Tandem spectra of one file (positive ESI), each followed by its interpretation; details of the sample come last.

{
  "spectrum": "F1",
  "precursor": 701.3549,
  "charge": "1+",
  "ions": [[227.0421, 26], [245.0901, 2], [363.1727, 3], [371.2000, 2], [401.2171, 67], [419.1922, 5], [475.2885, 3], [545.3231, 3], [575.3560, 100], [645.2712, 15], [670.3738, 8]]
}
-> Ion formula probably C35H59O10P2+. This scan alone may not settle the call. tR 8.9 min.

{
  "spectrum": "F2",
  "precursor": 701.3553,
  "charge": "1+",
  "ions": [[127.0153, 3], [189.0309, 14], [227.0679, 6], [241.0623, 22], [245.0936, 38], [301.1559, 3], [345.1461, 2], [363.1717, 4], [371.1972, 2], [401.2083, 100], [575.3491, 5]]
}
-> Ion formula probably C35H59O10P2+. Estimated probability 0.75. tR 9.0 min.
Peaks: 189.0309 = C7H10O4P+; 227.0679 = C7H16O6P+; 241.0623 = C11H14O4P+; 245.0936 = C11H18O4P+; 401.2083 = C20H34O6P+; 575.3491 = C33H52O6P+ (C2H7O4P lost)

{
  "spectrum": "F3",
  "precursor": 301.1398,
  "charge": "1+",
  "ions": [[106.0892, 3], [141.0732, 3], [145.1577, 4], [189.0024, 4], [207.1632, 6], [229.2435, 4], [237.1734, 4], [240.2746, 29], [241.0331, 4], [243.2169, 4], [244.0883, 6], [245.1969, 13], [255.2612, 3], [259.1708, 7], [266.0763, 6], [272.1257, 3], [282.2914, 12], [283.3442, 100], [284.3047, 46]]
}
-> Composition C16H22NaO4+; not identified further. This ion alone may not settle the call. tR 9.0 min.

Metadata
Sample origin: Homo sapiens
Acquired on: LTQ Velos ETD
Study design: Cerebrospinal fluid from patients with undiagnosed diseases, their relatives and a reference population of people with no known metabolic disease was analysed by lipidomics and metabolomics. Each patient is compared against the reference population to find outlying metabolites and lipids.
Sample: method: LC-MS/MS lipidomics, positive mode; material: cerebrospinal fluid; clinical group: reference population, no known metabolic disease
Title: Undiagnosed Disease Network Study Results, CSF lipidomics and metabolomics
